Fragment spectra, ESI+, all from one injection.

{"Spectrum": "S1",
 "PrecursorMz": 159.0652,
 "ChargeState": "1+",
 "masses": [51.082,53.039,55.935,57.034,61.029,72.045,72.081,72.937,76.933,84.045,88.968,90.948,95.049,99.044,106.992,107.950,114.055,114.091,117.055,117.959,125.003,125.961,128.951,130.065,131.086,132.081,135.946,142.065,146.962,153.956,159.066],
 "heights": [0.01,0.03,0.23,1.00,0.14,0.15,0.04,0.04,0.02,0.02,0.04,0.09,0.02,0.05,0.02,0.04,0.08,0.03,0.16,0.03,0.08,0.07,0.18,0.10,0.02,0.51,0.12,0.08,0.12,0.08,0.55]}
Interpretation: Tentative composition C7H11O4+. Eluted at 3.4 min.

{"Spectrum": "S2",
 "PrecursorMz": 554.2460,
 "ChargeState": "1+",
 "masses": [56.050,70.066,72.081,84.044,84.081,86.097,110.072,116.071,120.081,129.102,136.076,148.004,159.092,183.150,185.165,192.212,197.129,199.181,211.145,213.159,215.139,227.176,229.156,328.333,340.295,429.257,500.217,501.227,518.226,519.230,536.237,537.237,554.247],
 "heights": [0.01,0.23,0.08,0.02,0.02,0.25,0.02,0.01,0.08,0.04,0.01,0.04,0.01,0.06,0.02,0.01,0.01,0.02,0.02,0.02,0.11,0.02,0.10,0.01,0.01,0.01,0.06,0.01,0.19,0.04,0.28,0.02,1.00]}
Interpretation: Losses from the precursor: H2O to 536.237, 2 H2O to 518.226. Low-mass fragments fit 120.081 C8H10N+, 110.072 C5H8N3+, 86.097 C5H12N+, 84.081 C5H10N+, 84.044 C4H6NO+, 72.081 C4H10N+, 70.066 C4H8N+. Commonly read as 120.081 (phenylalanine immonium), 86.097 (leucine or isoleucine immonium), 70.066 (proline immonium), though other structures fit. Eluted at 3.6 min.

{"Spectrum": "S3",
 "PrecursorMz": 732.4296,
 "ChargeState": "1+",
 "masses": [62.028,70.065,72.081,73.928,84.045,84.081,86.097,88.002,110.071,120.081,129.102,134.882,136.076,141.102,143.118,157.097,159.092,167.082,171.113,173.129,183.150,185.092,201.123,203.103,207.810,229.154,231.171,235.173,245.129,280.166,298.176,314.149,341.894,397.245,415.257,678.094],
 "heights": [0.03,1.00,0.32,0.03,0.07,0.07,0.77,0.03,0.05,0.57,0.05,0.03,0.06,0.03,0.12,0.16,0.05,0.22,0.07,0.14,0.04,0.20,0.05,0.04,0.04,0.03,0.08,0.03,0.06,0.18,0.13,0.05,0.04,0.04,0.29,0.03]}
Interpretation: Ion C36H58N7O9+, likely [M+H]+ of C36H57N7O9; structure open. A better scan would help confirm this. Confidence 0.88. Eluted at 3.6 min.
Assigned peaks: 70.065: C4H8N+; 72.081: C4H10N+; 84.045: C4H6NO+; 84.081: C5H10N+; 86.097: C5H12N+; 110.071: C5H8N3+; 120.081: C8H10N+; 136.076: C8H10NO+; 143.118: C7H15N2O+; 157.097: C7H13N2O2+; 159.092: C10H11N2+; 167.082: C8H11N2O2+; 171.113: C8H15N2O2+; 173.129: C8H17N2O2+; 185.092: C8H13N2O3+; 201.123: C9H17N2O3+; 231.171: C11H23N2O3+; 245.129: C14H17N2O2+; 280.166: C14H22N3O3+; 298.176: C14H24N3O4+; 397.245: C19H33N4O5+; 415.257: C19H35N4O6+

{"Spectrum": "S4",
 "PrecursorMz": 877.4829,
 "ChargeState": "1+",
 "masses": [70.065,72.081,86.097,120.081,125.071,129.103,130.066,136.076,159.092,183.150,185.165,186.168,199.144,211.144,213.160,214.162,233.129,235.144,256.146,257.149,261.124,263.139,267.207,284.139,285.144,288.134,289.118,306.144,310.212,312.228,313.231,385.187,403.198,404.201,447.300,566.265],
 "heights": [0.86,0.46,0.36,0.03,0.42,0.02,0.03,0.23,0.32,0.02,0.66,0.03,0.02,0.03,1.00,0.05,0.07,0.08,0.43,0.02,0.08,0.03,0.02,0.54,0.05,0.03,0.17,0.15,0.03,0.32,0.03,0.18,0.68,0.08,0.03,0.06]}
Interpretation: Likely Spinorphin, CC(C)CC(N)C(=O)NC(C(=O)NC(C(=O)NC(Cc1ccc(O)cc1)C(=O)N1CCCC1C(=O)NC(Cc1c[nH]c2ccccc12)C(=O)NC(C(=O)O)C(C)O)C(C)C)C(C)C or a close isomer (C45H64N8O10, [M+H]+). Likely class: Polypeptides. Confidence 0.72. Eluted at 3.6 min.
Assigned peaks: 70.065: C4H8N+; 72.081: C4H10N+; 86.097: C5H12N+; 125.071: C6H9N2O+; 136.076: C8H10NO+; 159.092: C10H11N2+; 185.165: C10H21N2O+; 213.160: C11H21N2O2+; 233.129: C13H17N2O2+; 235.144: C13H19N2O2+; 256.146: C15H18N3O+; 261.124: C14H17N2O3+; 284.139: C16H18N3O2+; 289.118: C15H17N2O4+; 306.144: C13H18N6O3+•; 312.228: C16H30N3O3+; 566.265: C34H36N3O5+
Ranked candidates for C45H64N8O10 [M+H]+: Spinorphin, CC(C)CC(N)C(=O)NC(C(=O)NC(C(=O)NC(Cc1ccc(O)cc1)C(=O)N1CCCC1C(=O)NC(Cc1c[nH]c2ccccc12)C(=O)NC(C(=O)O)C(C)O)C(C)C)C(C)C, p=0.72; other, p=0.28

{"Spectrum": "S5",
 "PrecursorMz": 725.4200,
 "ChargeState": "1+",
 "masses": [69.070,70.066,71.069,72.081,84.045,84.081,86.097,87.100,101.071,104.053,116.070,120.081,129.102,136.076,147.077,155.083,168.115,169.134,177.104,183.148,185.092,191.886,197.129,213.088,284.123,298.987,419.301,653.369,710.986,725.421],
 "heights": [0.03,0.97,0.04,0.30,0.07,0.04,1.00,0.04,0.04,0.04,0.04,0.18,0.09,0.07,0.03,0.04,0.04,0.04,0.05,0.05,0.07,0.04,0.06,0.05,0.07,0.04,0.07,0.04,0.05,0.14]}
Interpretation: Low-mass fragments fit 136.076 C8H10NO+, 120.081 C8H10N+, 86.097 C5H12N+, 84.045 C4H6NO+, 72.081 C4H10N+, 70.066 C4H8N+. Commonly read as 120.081 (phenylalanine immonium), 86.097 (leucine or isoleucine immonium), 70.066 (proline immonium), though other structures fit. Eluted at 3.5 min.

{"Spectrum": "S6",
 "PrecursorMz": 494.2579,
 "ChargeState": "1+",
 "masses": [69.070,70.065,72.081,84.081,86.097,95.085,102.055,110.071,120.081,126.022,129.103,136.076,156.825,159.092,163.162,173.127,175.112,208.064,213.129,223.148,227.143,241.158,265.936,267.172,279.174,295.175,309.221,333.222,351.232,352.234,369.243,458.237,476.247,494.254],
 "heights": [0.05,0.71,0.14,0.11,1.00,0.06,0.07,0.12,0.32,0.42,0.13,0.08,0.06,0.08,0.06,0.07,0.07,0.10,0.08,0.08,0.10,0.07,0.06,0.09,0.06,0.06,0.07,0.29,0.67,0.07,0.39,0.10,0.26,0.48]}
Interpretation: Tentative composition C26H40NO6S+. Likely class: Steroids and steroid derivatives. Confidence 0.75. Eluted at 3.6 min.
Assigned peaks: 69.070: C5H9+; 70.065: C4H8N+; 72.081: C4H10N+; 84.081: C5H10N+; 86.097: C5H12N+; 95.085: C7H11+; 102.055: C4H8NO2+; 120.081: C8H10N+; 126.022: C2H8NO3S+; 136.076: C8H10NO+; 175.112: C12H15O+; 208.064: C7H14NO4S+; 223.148: C17H19+; 227.143: C16H19O+; 279.174: C20H23O+; 309.221: C22H29O+; 333.222: C24H29O+; 351.232: C24H31O2+; 369.243: C24H33O3+; 458.237: C26H36NO4S+ loss of 2 H2O; 476.247: C26H38NO5S+ loss of H2O; 494.254: C26H40NO6S+ precursor

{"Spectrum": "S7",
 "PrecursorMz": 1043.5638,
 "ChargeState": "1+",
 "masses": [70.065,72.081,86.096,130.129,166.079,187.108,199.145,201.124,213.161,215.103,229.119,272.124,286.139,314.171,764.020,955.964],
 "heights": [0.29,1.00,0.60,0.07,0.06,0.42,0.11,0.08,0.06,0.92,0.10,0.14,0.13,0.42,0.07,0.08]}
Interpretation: Low-mass fragments fit 86.096 C5H12N+, 72.081 C4H10N+, 70.065 C4H8N+. Commonly read as 86.096 (leucine or isoleucine immonium), 70.065 (proline immonium), though other structures fit. Eluted at 3.5 min.

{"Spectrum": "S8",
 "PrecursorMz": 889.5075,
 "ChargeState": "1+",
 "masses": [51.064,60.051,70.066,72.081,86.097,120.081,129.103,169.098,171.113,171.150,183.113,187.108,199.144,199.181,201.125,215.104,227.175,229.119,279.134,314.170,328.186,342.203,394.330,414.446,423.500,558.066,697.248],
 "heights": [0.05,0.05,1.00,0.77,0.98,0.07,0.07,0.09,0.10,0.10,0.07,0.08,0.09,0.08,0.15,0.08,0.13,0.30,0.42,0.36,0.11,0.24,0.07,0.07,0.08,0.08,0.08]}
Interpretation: Ion C43H69N8O12+, likely [M+H]+ of C43H68N8O12; structure open. Confidence 0.76. Eluted at 3.6 min.
Assigned peaks: 70.066: C4H8N+; 72.081: C4H10N+; 86.097: C5H12N+; 120.081: C8H10N+; 169.098: C8H13N2O2+; 171.113: C8H15N2O2+; 171.150: C9H19N2O+; 183.113: C9H15N2O2+; 187.108: C8H15N2O3+; 199.144: C10H19N2O2+; 199.181: C11H23N2O+; 215.104: C10H11N6+; 227.175: C12H23N2O2+; 229.119: C10H17N2O4+; 279.134: C14H19N2O4+; 314.170: C12H22N6O4+•; 394.330: C20H40N7O+

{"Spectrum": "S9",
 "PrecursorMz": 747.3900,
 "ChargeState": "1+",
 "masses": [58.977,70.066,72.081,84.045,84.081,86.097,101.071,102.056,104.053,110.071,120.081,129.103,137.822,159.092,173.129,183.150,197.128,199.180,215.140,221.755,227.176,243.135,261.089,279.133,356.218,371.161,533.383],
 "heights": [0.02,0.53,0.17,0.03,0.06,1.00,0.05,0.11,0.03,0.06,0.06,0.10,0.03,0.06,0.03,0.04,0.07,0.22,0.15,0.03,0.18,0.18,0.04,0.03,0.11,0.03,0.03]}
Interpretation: Low-mass fragments fit 159.092 C10H11N2+, 120.081 C8H10N+, 110.071 C5H8N3+, 102.056 C4H8NO2+, 86.097 C5H12N+, 84.081 C5H10N+, 72.081 C4H10N+, 70.066 C4H8N+. Commonly read as 86.097 (leucine or isoleucine immonium), 70.066 (proline immonium), though other structures fit. Eluted at 3.5 min.

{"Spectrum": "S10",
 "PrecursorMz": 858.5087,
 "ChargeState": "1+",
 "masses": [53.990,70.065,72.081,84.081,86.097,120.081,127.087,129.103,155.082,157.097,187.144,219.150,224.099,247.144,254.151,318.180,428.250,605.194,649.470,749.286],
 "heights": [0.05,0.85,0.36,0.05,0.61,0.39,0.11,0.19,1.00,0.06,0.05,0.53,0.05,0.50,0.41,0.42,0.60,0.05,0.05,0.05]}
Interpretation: Low-mass fragments fit 157.097 C7H13N2O2+, 155.082 C7H11N2O2+, 127.087 C6H11N2O+, 120.081 C8H10N+, 86.097 C5H12N+, 72.081 C4H10N+, 70.065 C4H8N+. Commonly read as 120.081 (phenylalanine immonium), 86.097 (leucine or isoleucine immonium), 70.065 (proline immonium), though other structures fit. Eluted at 3.6 min.

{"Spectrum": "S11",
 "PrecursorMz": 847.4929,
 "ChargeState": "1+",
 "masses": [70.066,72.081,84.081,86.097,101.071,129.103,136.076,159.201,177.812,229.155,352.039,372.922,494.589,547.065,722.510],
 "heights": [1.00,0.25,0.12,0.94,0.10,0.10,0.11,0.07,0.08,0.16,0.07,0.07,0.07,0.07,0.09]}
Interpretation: Tentative composition C39H68N8NaO11+. Another ion of the same compound would help confirm this. Confidence 0.59. Eluted at 3.6 min.
Assigned peaks: 70.066: C4H8N+; 72.081: C4H10N+; 84.081: C5H10N+; 86.097: C5H12N+; 101.071: C4H9N2O+; 136.076: C8H10NO+; 229.155: C11H21N2O3+; 722.510: C38H68N5O8+

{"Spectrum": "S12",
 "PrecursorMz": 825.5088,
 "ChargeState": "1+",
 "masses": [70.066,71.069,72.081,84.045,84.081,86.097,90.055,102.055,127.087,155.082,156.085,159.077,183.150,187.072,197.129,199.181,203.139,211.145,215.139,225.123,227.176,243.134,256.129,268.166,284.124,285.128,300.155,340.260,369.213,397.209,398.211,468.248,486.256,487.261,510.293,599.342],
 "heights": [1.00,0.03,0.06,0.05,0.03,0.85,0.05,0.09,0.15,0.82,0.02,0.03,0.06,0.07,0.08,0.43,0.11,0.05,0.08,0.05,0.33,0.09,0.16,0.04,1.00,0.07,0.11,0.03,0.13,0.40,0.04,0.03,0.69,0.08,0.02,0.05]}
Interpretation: Tentative composition C39H69N8O11+. Confidence 0.77. Eluted at 3.6 min.
Assigned peaks: 70.066: C4H8N+; 72.081: C4H10N+; 84.045: C4H6NO+; 86.097: C5H12N+; 90.055: C3H8NO2+; 102.055: C4H8NO2+; 127.087: C6H11N2O+; 155.082: C7H11N2O2+; 183.150: C10H19N2O+; 197.129: C10H17N2O2+; 199.181: C11H23N2O+; 203.139: C9H19N2O3+; 211.145: C11H19N2O2+; 215.139: C10H19N2O3+; 225.123: C11H17N2O3+; 227.176: C12H23N2O2+; 243.134: C11H19N2O4+; 256.129: C11H18N3O4+; 268.166: C13H22N3O3+; 284.124: C12H18N3O5+; 300.155: C13H22N3O5+; 486.256: C21H36N5O8+

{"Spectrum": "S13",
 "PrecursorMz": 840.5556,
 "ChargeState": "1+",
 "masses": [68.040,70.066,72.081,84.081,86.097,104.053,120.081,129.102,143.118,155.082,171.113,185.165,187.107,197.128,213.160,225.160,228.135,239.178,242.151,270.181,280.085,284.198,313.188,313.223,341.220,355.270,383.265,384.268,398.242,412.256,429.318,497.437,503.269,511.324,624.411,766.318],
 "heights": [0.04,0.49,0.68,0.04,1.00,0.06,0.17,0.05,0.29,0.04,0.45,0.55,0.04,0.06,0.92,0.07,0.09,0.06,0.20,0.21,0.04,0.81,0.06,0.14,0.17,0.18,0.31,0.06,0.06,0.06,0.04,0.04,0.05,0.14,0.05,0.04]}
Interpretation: Ion C40H74N9O10+, likely [M+H]+ of C40H73N9O10; structure open. Confidence 0.79. Eluted at 3.6 min.
Assigned peaks: 70.066: C4H8N+; 72.081: C4H10N+; 84.081: C5H10N+; 86.097: C5H12N+; 120.081: C8H10N+; 143.118: C7H15N2O+; 155.082: C7H11N2O2+; 171.113: C8H15N2O2+; 185.165: C10H21N2O+; 197.128: C10H17N2O2+; 213.160: C11H21N2O2+; 225.160: C12H21N2O2+; 228.135: C10H18N3O3+; 242.151: C11H20N3O3+; 270.181: C13H24N3O3+; 284.198: C14H26N3O3+; 313.223: C15H29N4O3+; 355.270: C18H35N4O3+; 398.242: C19H28N9O+; 429.318: C20H41N6O4+

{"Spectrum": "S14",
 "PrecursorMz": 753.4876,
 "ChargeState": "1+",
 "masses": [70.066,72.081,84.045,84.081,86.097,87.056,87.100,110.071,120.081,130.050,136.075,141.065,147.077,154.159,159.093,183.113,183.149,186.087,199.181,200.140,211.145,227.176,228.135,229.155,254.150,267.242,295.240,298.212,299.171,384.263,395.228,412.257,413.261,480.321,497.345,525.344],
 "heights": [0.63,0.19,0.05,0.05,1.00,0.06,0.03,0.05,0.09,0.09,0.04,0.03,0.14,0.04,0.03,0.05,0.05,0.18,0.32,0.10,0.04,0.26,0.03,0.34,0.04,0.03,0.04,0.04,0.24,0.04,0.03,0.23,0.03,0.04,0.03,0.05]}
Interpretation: Ion C36H65N8O9+, likely [M+H]+ of C36H64N8O9; structure open. Confidence 0.87. Eluted at 3.5 min.
Assigned peaks: 70.066: C4H8N+; 72.081: C4H10N+; 84.045: C4H6NO+; 84.081: C5H10N+; 86.097: C5H12N+; 87.056: C3H7N2O+; 110.071: C5H8N3+; 120.081: C8H10N+; 130.050: C5H8NO3+; 147.077: C5H11N2O3+; 154.159: C10H20N+; 183.113: C9H15N2O2+; 183.149: C10H19N2O+; 186.087: C7H12N3O3+; 199.181: C11H23N2O+; 200.140: C9H18N3O2+; 211.145: C11H19N2O2+; 227.176: C12H23N2O2+; 229.155: C11H21N2O3+; 525.344: C29H49O8+

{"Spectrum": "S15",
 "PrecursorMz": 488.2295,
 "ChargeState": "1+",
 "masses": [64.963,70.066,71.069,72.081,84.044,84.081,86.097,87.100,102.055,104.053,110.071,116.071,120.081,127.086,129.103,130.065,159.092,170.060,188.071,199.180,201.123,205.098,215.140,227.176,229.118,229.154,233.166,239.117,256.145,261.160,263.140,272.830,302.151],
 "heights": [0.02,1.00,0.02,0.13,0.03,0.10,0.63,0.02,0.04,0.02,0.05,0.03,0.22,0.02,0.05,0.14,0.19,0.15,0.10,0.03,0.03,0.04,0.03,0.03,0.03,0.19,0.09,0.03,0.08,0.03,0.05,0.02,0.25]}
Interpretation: Likely NC(Cc1c[nH]c2ccccc12)C(=O)N1CCCC1C(=O)NC(Cc1c[nH]c2ccccc12)C(=O)O or a close isomer (C27H29N5O4, [M+H]+). Confidence 0.71. Eluted at 3.5 min.
Assigned peaks: 70.066: C4H8N+; 72.081: C4H10N+; 84.081: C5H10N+; 86.097: C5H12N+; 110.071: C5H8N3+; 120.081: C8H10N+; 130.065: C9H8N+; 159.092: C10H11N2+; 170.060: C11H8NO+; 188.071: C11H10NO2+; 205.098: C11H13N2O2+; 229.154: C11H21N2O3+; 233.166: C14H21N2O+; 256.145: C15H18N3O+; 263.140: C14H19N2O3+; 302.151: C16H20N3O3+
Ranked candidates for C27H29N5O4 [M+H]+: NC(Cc1c[nH]c2ccccc12)C(=O)N1CCCC1C(=O)NC(Cc1c[nH]c2ccccc12)C(=O)O, p=0.71; other, p=0.29

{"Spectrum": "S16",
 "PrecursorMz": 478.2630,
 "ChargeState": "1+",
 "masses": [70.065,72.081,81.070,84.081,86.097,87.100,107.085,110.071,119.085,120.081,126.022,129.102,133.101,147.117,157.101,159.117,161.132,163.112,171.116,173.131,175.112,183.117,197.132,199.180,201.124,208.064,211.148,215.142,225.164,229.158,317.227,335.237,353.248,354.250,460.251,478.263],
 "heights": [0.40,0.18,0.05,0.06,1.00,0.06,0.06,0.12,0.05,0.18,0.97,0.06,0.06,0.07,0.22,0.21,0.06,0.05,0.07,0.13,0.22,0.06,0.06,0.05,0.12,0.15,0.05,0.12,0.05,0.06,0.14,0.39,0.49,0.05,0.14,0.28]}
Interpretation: Tentative composition C26H40NO5S+. Likely class: Steroids and steroid derivatives. Confidence 0.86. Eluted at 3.5 min.
Assigned peaks: 70.065: C4H8N+; 72.081: C4H10N+; 81.070: C6H9+; 84.081: C5H10N+; 86.097: C5H12N+; 107.085: C8H11+; 119.085: C9H11+; 120.081: C8H10N+; 126.022: C2H8NO3S+; 133.101: C10H13+; 147.117: C11H15+; 157.101: C12H13+; 159.117: C12H15+; 161.132: C12H17+; 163.112: C11H15O+; 171.116: C13H15+; 175.112: C12H15O+; 183.117: C14H15+; 197.132: C15H17+; 208.064: C7H14NO4S+; 211.148: C16H19+; 225.164: C17H21+; 229.158: C16H21O+; 317.227: C24H29+; 335.237: C24H31O+; 353.248: C24H33O2+; 460.251: C26H38NO4S+ loss of H2O; 478.263: C26H40NO5S+ precursor

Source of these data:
Organism or sample type: Mus musculus
MS platform: Q Exactive
Extract: methanol-water (1:1)
Method: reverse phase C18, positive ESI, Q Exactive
Material: duodenum
Study: ABX 3D Mouse Plates 1-16
Tags: 3DMouse
